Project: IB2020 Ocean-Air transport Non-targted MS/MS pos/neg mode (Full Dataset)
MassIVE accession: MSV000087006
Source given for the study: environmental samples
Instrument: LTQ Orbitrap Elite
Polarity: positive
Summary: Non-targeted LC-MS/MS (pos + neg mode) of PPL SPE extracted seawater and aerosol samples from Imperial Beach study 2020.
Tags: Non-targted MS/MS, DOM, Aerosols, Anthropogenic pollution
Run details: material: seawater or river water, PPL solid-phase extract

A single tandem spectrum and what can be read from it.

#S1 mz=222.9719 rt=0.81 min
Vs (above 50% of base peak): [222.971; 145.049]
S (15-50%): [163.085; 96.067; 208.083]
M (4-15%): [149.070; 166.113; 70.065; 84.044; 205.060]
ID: Not annotated.
